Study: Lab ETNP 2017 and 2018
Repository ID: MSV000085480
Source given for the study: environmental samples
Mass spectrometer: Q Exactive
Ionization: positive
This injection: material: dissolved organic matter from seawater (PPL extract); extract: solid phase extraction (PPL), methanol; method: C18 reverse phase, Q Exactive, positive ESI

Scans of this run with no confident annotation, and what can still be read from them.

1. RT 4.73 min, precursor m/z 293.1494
293.1488 57 precursor
276.1225 11 C15H18NO4+ (NH3 lost)
275.1667 5
275.1325 12
275.1025 54
257.0925 33
252.1221 5
248.1281 13 C14H18NO3+ (CH3NO lost)
247.1433 14 C14H19N2O2+ (CH2O2 lost)
230.1172 7 C14H16NO2+ (CH5NO2 lost)
229.1226 5
229.0973 5 C13H13N2O2+ (C2H8O2 lost)
204.1018 24 C12H14NO2+ (C3H7NO2 lost)
202.1225 6 C13H16NO+ (C2H5NO3 lost)
190.0862 100 C11H12NO2+
187.1118 7 C13H15O+
162.0913 6 C10H12NO+
124.0758 13 C7H10NO+
Annotation: Composition C15H21N2O4+; not identified further. This scan alone may not settle the call.
Chance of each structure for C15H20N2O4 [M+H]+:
- Bripiodionen, CC(C)C1OC(=C2C(=O)C(CC(N)=O)N=C2O)C=CC1C, p=15%
- Epiderstatin, CC1CC(C)C(O)=NC1=CC(=O)CC1CC(=O)N=C(O)C1, p=10%
- CC1CC(C)C(O)=C(C(=N)CC2CC(=O)NC(=O)C2)C1=O, p=3%
- something else, p=72%

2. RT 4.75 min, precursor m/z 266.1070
266.1071 70 precursor
248.2001 2
248.1657 3
248.1286 7
248.0961 19 C11H14N5S+ (H2O lost)
231.0696 7 C11H11N4S+ (H2O + NH3 lost)
224.1279 2
220.1337 2
206.1171 2
205.0547 2
194.0494 3
182.0496 100 C6H8N5S+ (C5H8O lost)
179.1181 2
165.0232 2
161.1078 2
134.0459 3
124.0757 1
119.0856 2
Annotation: Likely CSc1nc(NCC=C(C)CO)c2[nH]cnc2n1 (C11H15N5OS, [M+H]+). Class: Imidazopyrimidines.
Chance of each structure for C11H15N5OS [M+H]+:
- CSc1nc(NCC=C(C)CO)c2[nH]cnc2n1, p=79%
- something else, p=21%

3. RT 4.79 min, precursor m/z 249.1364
249.1354 5 precursor
232.1101 100 C11H19ClNO2+ (NH3 lost)
231.1151 2
231.0653 5
214.1003 2
204.1151 72 C10H19ClNO+ (CH3NO lost)
186.1046 2
128.0707 7 C6H10NO2+
122.0731 10 C5H13ClN+
111.0441 4 C6H7O2+
105.0466 3
100.0757 5 C5H10NO+
85.0649 2
82.0653 1
Annotation: Ion C11H22ClN2O2+, likely [M+H]+ of C11H21ClN2O2; structure open.
Chance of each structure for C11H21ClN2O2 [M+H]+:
- NC(=O)CCCCC(=O)NCCCCCCl (in silico), p=21%
- something else, p=79%

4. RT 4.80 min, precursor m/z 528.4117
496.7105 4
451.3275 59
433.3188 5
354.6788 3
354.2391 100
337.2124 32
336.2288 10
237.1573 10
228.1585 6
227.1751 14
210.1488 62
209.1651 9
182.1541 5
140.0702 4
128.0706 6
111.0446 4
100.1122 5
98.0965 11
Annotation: Low-mass fragments fit 128.0706 C6H10NO2+, 100.1122 C6H14N+, 98.0965 C6H12N+.

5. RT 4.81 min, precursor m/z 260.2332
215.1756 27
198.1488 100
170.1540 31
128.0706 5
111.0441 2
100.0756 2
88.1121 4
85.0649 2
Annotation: Tentative formulas, best first: C13H30N3O2+ 0.23. Mass differences fit C2H7N to 215.1756. Low-mass fragments fit 170.1540 C10H20NO+.

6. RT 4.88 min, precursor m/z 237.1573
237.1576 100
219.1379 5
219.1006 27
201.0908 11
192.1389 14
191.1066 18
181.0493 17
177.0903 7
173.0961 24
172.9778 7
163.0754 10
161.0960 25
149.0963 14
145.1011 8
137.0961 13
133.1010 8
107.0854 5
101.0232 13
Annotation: Composition C11H22N2NaO2+; not identified further. Another ion of the same compound would help confirm this.

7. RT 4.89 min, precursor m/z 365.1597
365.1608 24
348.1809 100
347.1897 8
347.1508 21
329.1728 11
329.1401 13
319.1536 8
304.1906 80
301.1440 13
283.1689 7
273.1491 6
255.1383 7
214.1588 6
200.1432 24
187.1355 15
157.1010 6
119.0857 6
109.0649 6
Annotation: Ion C19H25O7+, likely [M+H]+ of C19H24O7; structure open. Some main peaks are unassigned, so the spectrum may be mixed.

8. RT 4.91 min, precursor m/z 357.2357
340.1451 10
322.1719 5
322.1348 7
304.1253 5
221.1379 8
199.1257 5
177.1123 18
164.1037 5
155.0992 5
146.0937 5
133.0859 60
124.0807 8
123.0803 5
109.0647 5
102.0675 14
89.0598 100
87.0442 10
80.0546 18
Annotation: Low-mass fragments fit 133.0859 C6H13O3+, 123.0803 C8H11O+, 89.0598 C4H9O2+, 87.0442 C4H7O2+. Possible markers: 133.0859 (polyethylene glycol unit), 89.0598 (polyethylene glycol unit).

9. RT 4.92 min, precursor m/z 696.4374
635.2131 3
598.1378 4
464.7025 3
177.1124 20 C8H17O4+
175.0975 4
133.0859 67 C6H13O3+
131.9566 3
131.0704 5 C6H11O3+
120.9966 3
89.0598 100 C4H9O2+
87.0444 17 C4H7O2+
Annotation: Likely HO-PEG15-OH, OCCOCCOCCOCCOCCOCCOCCOCCOCCOCCOCCOCCOCCOCCOCCO (C30H62O16, [M+NH4]+).
Chance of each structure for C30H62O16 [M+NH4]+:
- HO-PEG15-OH, OCCOCCOCCOCCOCCOCCOCCOCCOCCOCCOCCOCCOCCOCCOCCO, p=89%
- something else, p=11%

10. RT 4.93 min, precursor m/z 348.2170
348.2172 100 precursor
330.2087 1
330.1721 2
330.1362 1
316.1909 39 C19H26NO3+ (CH4O lost)
307.1653 6
304.2267 1
304.1901 1
298.1810 1
270.1853 1
244.2057 1
229.1435 1
131.0847 1
124.1120 5 C8H14N+
107.0846 1
96.0801 1
83.0487 1
81.0694 1
Annotation: Ion C20H30NO4+, likely [M+H]+ of C20H29NO4; structure open.

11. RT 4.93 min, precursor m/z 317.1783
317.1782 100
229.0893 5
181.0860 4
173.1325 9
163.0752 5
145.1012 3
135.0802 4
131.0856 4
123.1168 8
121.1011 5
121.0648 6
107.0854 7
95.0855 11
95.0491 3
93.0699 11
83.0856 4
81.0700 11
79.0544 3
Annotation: Tentative formulas, best first: C16H29O4S+ 0.63. The first would be C16H28O4S as [M+H]+. Assuming C16H29O4S+: assigned ions: 229.0893 C11H17O3S+, 181.0860 C10H13O3+, 173.1325 C13H17+, 163.0752 C10H11O2+, 145.1012 C11H13+, 135.0802 C9H11O+, 131.0856 C10H11+, 123.1168 C9H15+, 121.1011 C9H13+, 121.0648 C8H9O+, 107.0854 C8H11+, 95.0855 C7H11+, 95.0491 C6H7O+, 93.0699 C7H9+, 83.0856 C6H11+, 81.0700 C6H9+, 79.0544 C6H7+.

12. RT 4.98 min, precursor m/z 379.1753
379.1756 79 precursor
362.1632 15
361.1660 43
343.1540 27 C20H23O5+ (2 H2O lost)
334.1644 15
333.1720 14
325.1438 12 C20H21O4+ (3 H2O lost)
315.1590 19 C19H23O4+ (CH2O2 + H2O lost)
301.1446 13 C18H21O4+ (C2H6O3 lost)
297.1492 14 C19H21O3+ (CH6O4 lost)
269.1537 17 C18H21O2+
231.0768 100
185.0707 58
177.1126 21 C8H17O4+
133.0859 49 C6H13O3+
123.0805 13 C8H11O+
107.0856 16 C8H11+
89.0597 87 C4H9O2+
Annotation: Ion C20H27O7+, likely [M+H]+ of C20H26O7; structure open.
Chance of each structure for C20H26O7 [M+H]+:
- Chaparrinone, CC1=CC(=O)C(O)C2(C)C1CC1OC(=O)CC3C(C)C(O)C4(O)OCC13C42, p=29%
- something else, p=71%

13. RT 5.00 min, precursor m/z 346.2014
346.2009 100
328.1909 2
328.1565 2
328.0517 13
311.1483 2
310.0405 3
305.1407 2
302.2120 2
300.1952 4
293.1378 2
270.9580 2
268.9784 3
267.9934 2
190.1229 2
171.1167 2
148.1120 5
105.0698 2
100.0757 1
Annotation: Ion formula probably C20H28NO4+. This scan alone may not settle the call.

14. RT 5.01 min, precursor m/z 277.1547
277.1545 100 precursor
260.1283 6 C15H18NO3+ (NH3 lost)
259.1355 6
236.1277 4 C13H18NO3+ (C2H3N lost)
232.1329 6 C14H18NO2+ (CH3NO lost)
231.1389 4
217.1227 3 C14H17O2+ (CH4N2O lost)
213.1269 3
199.1114 3 C14H15O+ (CH6N2O2 lost)
157.1013 4 C12H13+
152.1070 11 C9H14NO+
151.0753 4 C9H11O2+
140.0707 4 C7H10NO2+
138.0913 6 C8H12NO+
124.0755 4 C7H10NO+
110.0600 3 C6H8NO+
105.0547 4 C4H9O3+
87.0442 16 C4H7O2+
Annotation: Composition C15H21N2O3+; not identified further. This scan alone may not settle the call.

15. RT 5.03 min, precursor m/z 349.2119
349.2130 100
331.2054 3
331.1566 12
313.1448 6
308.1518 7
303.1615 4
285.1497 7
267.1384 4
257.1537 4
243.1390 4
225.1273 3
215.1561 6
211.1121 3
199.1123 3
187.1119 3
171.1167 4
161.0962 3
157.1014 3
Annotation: Probably not a sample metabolite as such: calcium adduct ion, CaC13H33N4O4+.

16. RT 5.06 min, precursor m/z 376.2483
376.2499 100 precursor
359.1515 1
358.2031 16
358.1661 3
340.1926 2
335.1520 3
332.2219 7 C20H30NO3+ (C2H4O lost)
317.1393 2
316.1917 2 C19H26NO3+ (C3H8O lost)
298.1804 2 C19H24NO2+ (C3H10O2 lost)
206.1176 26 C12H16NO2+
153.0909 4 C9H13O2+
125.0959 2 C8H13O+
109.0649 2 C7H9O+
107.0854 7 C8H11+
105.0700 1 C8H9+
97.1009 1 C7H13+
93.0699 3 C7H9+
Annotation: Ion formula probably C22H34NO4+.

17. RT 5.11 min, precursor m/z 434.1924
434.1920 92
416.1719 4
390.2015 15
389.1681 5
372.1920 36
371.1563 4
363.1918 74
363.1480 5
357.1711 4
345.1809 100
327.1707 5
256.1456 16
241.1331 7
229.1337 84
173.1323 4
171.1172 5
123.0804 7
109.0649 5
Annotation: Tentative formulas, best first: C21H28N3O7+ 0.65. The first would be C21H27N3O7 as [M+H]+. Assuming C21H28N3O7+: fragments: 390.2015 C20H28N3O5+, 372.1920 C20H26N3O4+, 363.1918 C19H27N2O5+, 345.1809 C19H25N2O4+, 327.1707 C19H23N2O3+, 241.1331 C15H17N2O+, 229.1337 C14H17N2O+, 173.1323 C13H17+, 171.1172 C13H15+, 123.0804 C8H11O+, 109.0649 C7H9O+.

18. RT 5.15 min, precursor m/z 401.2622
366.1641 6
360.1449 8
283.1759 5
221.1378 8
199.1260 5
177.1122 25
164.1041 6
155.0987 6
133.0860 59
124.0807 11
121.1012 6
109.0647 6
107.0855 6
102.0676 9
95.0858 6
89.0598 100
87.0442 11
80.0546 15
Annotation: Low-mass fragments fit 133.0860 C6H13O3+, 121.1012 C9H13+, 109.0647 C7H9O+, 107.0855 C8H11+, 95.0858 C7H11+, 89.0598 C4H9O2+, 87.0442 C4H7O2+. Possible markers: 133.0860 (polyethylene glycol unit), 89.0598 (polyethylene glycol unit).

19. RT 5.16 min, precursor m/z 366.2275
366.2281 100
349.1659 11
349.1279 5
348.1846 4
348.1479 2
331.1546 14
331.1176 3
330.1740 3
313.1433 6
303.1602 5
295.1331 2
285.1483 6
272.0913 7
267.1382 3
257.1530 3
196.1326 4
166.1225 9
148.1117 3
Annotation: Probably not a sample metabolite as such: calcium adduct ion, CaC14H36N3O5+.

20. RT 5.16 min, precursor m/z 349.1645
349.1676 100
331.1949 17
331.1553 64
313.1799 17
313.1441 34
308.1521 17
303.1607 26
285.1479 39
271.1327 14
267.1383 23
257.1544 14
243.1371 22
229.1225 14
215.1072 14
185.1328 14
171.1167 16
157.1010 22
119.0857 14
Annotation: Tentative formulas, best first: C19H25O6+ 0.93. The first would be C19H24O6 as [M+H]+. Assuming C19H25O6+: peaks explained: 313.1441 C19H21O4+, 285.1479 C18H21O3+, 271.1327 C17H19O3+, 267.1383 C18H19O2+, 257.1544 C17H21O2+, 243.1371 C16H19O2+, 229.1225 C15H17O2+, 215.1072 C14H15O2+, 185.1328 C14H17+, 171.1167 C13H15+, 157.1010 C12H13+, 119.0857 C9H11+. Mass differences fit 2 H2O to 313.1441, CH2O2 + H2O to 285.1479.

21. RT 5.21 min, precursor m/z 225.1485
225.1454 33
207.1378 85 C13H19O2+ (H2O lost)
197.1649 88
183.1370 33
180.1385 20
167.1066 42 C10H15O2+ (C3H6O lost)
149.0961 24 C10H13O+ (C3H8O2 lost)
137.0961 15 C9H13O+ (C4H8O2 lost)
125.0960 15 C8H13O+
123.1167 56 C9H15+
123.0804 55 C8H11O+
121.1011 23 C9H13+
110.0600 35
109.0648 26 C7H9O+
107.0855 35 C8H11+
99.0440 100 C5H7O2+
98.0965 62
85.0285 83 C4H5O2+
Annotation: Ion C13H21O3+, likely [M+H]+ of C13H20O3; structure open.

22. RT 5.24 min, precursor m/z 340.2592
340.2542 8
331.2538 12
323.1858 6
323.1491 30
322.2490 8 C18H32N3O2+ (H2O lost)
322.1669 6
305.1744 14
305.1385 29
287.1643 11
287.1276 12
277.1438 8
259.1327 14
220.1808 6 C13H22N3+
209.1652 11 C12H21N2O+
161.1325 6 C12H17+
114.0914 100 C6H12NO+
113.1071 7 C6H13N2+
96.0807 11 C6H10N+
Annotation: Ion C18H34N3O3+, likely [M+H]+ of C18H33N3O3; structure open. This scan alone may not settle the call.
Chance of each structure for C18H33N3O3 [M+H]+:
- O=C1CCCCCNC(=O)CCCCCNC(=O)CCCCCN1, p=20%
- something else, p=80%

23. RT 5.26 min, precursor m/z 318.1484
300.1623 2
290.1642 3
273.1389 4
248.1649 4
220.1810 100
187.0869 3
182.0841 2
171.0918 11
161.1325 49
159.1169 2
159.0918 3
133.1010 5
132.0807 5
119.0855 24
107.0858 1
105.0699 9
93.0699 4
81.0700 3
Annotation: Tentative formulas, best first: C13H24N3O4S+ 0.41. Low-mass fragments fit 171.0918 C11H11N2+, 161.1325 C12H17+, 133.1010 C10H13+, 119.0855 C9H11+, 105.0699 C8H9+.

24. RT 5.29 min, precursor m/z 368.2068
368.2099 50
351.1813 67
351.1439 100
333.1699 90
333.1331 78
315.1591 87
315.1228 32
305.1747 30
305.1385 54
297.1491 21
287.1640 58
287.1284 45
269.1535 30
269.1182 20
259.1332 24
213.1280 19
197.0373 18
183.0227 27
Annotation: Mass differences fit NH3 to 351.1813, H2O + NH3 to 333.1699.

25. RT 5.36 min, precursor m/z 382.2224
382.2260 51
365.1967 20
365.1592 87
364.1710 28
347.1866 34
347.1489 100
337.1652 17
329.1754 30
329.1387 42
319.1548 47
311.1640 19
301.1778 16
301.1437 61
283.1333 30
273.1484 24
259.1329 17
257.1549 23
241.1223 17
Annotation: Mass differences fit NH3 to 365.1967, H2O + NH3 to 347.1866, C2H7N to 337.1652.
